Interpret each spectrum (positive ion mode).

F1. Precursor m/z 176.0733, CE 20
72.0813  100 C4H10N+
86.0601  60 C4H8NO+ (loss of C3H6OS)
87.0262  96 C4H7S+ (loss of C3H7NO2)
Annotation: C7H14NO2S+; most likely C7H13NO2S as [M+H]+. No structure assigned. Class: Carboxylic acids and derivatives. A better scan would help confirm this. (p = 0.92). Retention time: 5.9 min.
Ranked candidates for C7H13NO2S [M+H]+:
- 2,5,5-trimethylthiazolidine-4-carboxylic acid, CC1NC(C(=O)O)C(C)(C)S1 (0.12)
- 2-propyl-1,3-thiazolidine-4-carboxylic acid, CCCC1NC(C(=O)O)CS1 (0.06)
- 5,6-dimethylthiomorpholine-3-carboxylic acid, CC1NC(C(=O)O)CSC1C (0.04)
- other (0.78)

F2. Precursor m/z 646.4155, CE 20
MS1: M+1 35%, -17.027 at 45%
184.0729  23
381.3156  79
399.3261  100
400.3299  24
415.3225  35
417.3345  60 C27H45O3+
418.3399  23
435.3456  19 C27H47O4+
453.3588  28 C27H49O5+
557.3472  16 C33H49O7+ (loss of H11NO4)
575.3565  22 C33H51O8+ (loss of H9NO3)
593.3719  21 C33H53O9+ (loss of 2 H2O + NH3)
611.3813  26 C33H55O10+ (loss of H2O + NH3)
629.3873  48 C33H57O11+ (loss of NH3)
630.3954  16
644.3915  18
646.4172  79 precursor
Annotation: C33H60NO11+; most likely C33H56O11 as [M+NH4]+. No structure assigned. Class: Steroids and steroid derivatives. (p = 0.82). Retention time: 5.9 min.

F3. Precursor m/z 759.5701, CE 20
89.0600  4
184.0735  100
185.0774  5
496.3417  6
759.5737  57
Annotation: Probably PC 34:2, C42H80NO8P, as [M+H]+. The selected precursor is its M+1 isotope peak. (p = 0.74). Retention time: 6.0 min.

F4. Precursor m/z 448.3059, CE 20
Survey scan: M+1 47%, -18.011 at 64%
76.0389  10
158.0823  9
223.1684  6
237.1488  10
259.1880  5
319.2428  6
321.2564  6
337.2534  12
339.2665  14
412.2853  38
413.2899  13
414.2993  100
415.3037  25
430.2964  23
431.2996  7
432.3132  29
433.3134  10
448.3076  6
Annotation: Ion formula C26H42NO5+; adduct and structure open. Retention time: 5.7 min.

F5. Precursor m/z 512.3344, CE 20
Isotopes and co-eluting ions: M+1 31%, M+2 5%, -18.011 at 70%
86.0967  2 C5H12N+
104.1071  37 C5H14NO+
105.1103  3
184.0738  45 C5H15NO4P+
185.0791  2
494.3282  4 C24H49NO7P+ (loss of H2O)
495.3272  1
510.3568  21
512.3365  100 precursor
Annotation: A weak lead: LPC 16:0;O, C24H50NO8P, [M+H]+. (p = 0.84). Retention time: 5.9 min.

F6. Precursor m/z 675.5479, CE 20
89.0597  14
133.0862  9
184.0734  100 C5H15NO4P+
464.2826  11
675.5432  57 precursor
Annotation: C37H76N2O6P+; most likely C37H75N2O6P as [M+H]+. No structure assigned. Class: Sphingolipids. (p = 0.83). Retention time: 5.9 min.

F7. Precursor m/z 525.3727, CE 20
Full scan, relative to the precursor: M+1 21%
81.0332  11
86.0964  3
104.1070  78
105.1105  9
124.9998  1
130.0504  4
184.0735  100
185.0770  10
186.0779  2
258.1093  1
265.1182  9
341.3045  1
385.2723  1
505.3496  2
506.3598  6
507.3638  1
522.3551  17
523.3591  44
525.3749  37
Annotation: Ion formula C26H55NO7P+; adduct and structure open. Class: Glycerophospholipids. The selected precursor is its M+1 isotope peak. (p = 0.98). Retention time: 5.6 min.

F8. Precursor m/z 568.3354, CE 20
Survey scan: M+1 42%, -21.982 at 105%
104.1074  57 C5H14NO+
184.0738  54 C5H15NO4P+
566.3845  10
568.3411  100 precursor
Annotation: C30H51NO7P+; most likely C30H50NO7P as [M+H]+. No structure assigned. Class: Glycerophospholipids. (p = 0.84). Retention time: 5.9 min.

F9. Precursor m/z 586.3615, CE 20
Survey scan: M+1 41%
299.1377  39
357.2766  100 C24H37O2+
586.3589  90 precursor
Annotation: Tentative composition C30H52NO10+. A better scan would help confirm this. (p = 0.73). Retention time: 5.9 min.

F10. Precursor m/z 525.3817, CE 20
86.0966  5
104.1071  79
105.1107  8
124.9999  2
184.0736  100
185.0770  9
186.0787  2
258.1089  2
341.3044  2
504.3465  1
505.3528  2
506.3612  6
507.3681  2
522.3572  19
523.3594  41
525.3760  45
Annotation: Candidate ion formulas, none certain: C31H49N4O3+ (88% of fragment height). By mass alone: 104.1071 C5H14NO+. Commonly read as 104.1071 (choline), though other structures fit. Retention time: 5.9 min.

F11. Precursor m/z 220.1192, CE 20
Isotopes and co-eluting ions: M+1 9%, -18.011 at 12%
72.0445  18 C3H6NO+
84.0445  38 C4H6NO+
85.0654  14 C5H9O+
88.0391  82 C3H6NO2+
90.0550  100 C3H8NO2+
98.0236  25 C4H4NO2+
124.0760  17 C7H10NO+ (loss of C2H8O4)
130.0503  71 C5H8NO3+ (loss of C4H10O2)
184.0972  22 C9H14NO3+ (loss of 2 H2O)
202.1080  19 C9H16NO4+ (loss of H2O)
220.1180  27 precursor
Annotation: [M+H]+ of C9H17NO5; best candidate, uncertain: pantothenic acid, CC(C)(CO)C(O)C(=O)NCCC(=O)O. (p = 0.54). Retention time: 6.0 min.
Ranked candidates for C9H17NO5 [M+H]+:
- pantothenic acid, CC(C)(CO)C(O)C(=O)NCCC(=O)O (0.54)
- 3-[(2,4-dihydroxy-4-methylpentanoyl)amino]propanoic acid, CC(C)(O)CC(O)C(=O)NCCC(=O)O (0.06)
- other (0.40)

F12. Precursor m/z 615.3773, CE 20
385.3110  100 C26H41O2+
403.3196  84 C26H43O3+
Annotation: C32H55O11+; most likely C32H54O11 as [M+H]+. No structure assigned. Class: Steroids and steroid derivatives. A better scan would help confirm this. (p = 0.87). Retention time: 5.9 min.

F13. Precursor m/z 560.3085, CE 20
295.2038  26 C21H27O+
313.2156  72
331.2265  100 C21H31O3+
349.2369  47 C21H33O4+
525.2694  26 C27H41O10+ (loss of H2O + NH3)
560.3077  72 precursor
Annotation: C27H46NO11+; most likely C27H42O11 as [M+NH4]+. No structure assigned. A better scan would help confirm this. (p = 0.89). Retention time: 5.8 min.

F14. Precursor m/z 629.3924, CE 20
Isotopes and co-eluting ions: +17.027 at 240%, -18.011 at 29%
381.3167  48
399.3252  100 C27H43O2+
400.3304  46
414.3000  52
417.3398  45 C27H45O3+
453.3569  39 C27H49O5+
629.3868  53 precursor
Annotation: Tentative composition C33H57O11+. (p = 0.53). Retention time: 5.8 min.

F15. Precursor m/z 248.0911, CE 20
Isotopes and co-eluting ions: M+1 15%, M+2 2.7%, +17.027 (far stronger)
84.0442  79 C4H6NO+
91.0542  46 C7H7+
102.0548  26 C4H8NO2+
130.0497  100 C5H8NO3+
136.0757  44 C8H10NO+
246.2055  30
Annotation: [M+H-H2O]+ of C13H15NO5; a weak lead is N-Phenylacetylglutamic acid, O=C(O)CCC(NC(=O)Cc1ccccc1)C(=O)O or something close to it. Class: Carboxylic acids and derivatives. (p = 0.62). Retention time: 5.6 min.
Ranked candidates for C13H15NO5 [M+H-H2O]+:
- N-Phenylacetylglutamic acid, O=C(O)CCC(NC(=O)Cc1ccccc1)C(=O)O (0.44)
- other (0.56)

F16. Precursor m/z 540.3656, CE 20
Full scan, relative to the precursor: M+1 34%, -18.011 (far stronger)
86.0966  6 C5H12N+
104.1071  86 C5H14NO+
184.0733  100 C5H15NO4P+
526.3304  7
538.3523  25
540.3656  48 precursor
Annotation: [M+H]+ of C26H54NO8P; a weak lead is CCCCCCCCCCCCCCCCCC(=O)OCC(COP(=O)([O-])OCC[N+](C)(C)C)OO or something close to it. Class: Glycerophospholipids. A better scan would help confirm this. (p = 0.52). Retention time: 5.8 min.

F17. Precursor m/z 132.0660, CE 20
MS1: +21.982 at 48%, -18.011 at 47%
73.0649  100 C4H9O+ (loss of CHNO2)
86.0595  42 C4H8NO+ (loss of CH2O2)
90.0540  19 C3H8NO2+ (loss of C2H2O)
Annotation: C5H10NO3+; most likely C5H9NO3 as [M+H]+. No structure assigned. Class: Carboxylic acids and derivatives. (p = 0.96). Retention time: 6.0 min.
Ranked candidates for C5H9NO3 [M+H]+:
- N-acetylalanine, CC(=O)NC(C)C(=O)O (0.18)
- 4-hydroxybut-2-enyl carbamate, NC(=O)OCC=CCO (0.06)
- 4-hydroxyproline, O=C(O)C1CC(O)CN1 (0.06)
- other (0.70)

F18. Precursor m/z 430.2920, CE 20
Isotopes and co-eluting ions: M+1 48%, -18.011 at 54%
119.0860  57 C9H11+
155.0122  36
313.2765  54
337.2532  36 C24H33O+ (loss of C2H7NO3)
393.2398  54
412.2859  100 C26H38NO3+ (loss of H2O)
414.3019  69
430.2973  72 precursor
Annotation: Tentative composition C26H40NO4+. This ion alone may not settle the call. (p = 0.67). Retention time: 5.7 min.

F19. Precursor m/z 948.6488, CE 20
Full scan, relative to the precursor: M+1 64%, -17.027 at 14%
412.2860  2
430.2955  4
431.3002  1
448.3070  8
449.3122  2
466.3170  100
467.3201  27
468.3217  6
469.3210  1
480.3077  2
480.3436  1
482.3235  7
482.3614  2
483.3427  42
484.3459  13
485.3489  3
496.3411  12
497.3402  4
931.6252  75 C52H87N2O12+ (loss of NH3)
932.6276  40 C51H86N3O12+ (loss of CH4)
933.6285  14
934.6293  3
946.6375  1
948.6501  78 precursor
Annotation: [2M+NH4]+ of C26H43NO6; probably glycocholic acid, CC(CCC(=O)NCC(=O)O)C1CCC2C3C(O)CC4CC(O)CCC4(C)C3CC(O)C12C or a near isomer. Class: Steroids and steroid derivatives. This ion alone may not settle the call. (p = 0.85). Retention time: 5.7 min.

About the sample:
Organism: Homo sapiens
Instrument: Bruker Impact II QqTOF
Preparation in this study: Serum extracted with methanol and methyl tert-butyl ether, polar phase reconstituted in acetonitrile/water; HILIC (SeQuant ZIC-pHILIC) LC-MS/MS on Bruker Impact II QqTOF, data-dependent acquisition, positive mode.
Clinical group: decompensated NAFLD-related cirrhosis
Method: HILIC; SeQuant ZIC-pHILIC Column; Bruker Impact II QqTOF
Material: serum
This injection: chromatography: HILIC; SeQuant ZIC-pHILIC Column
Dataset: Cirrhosis-related metabolomics study
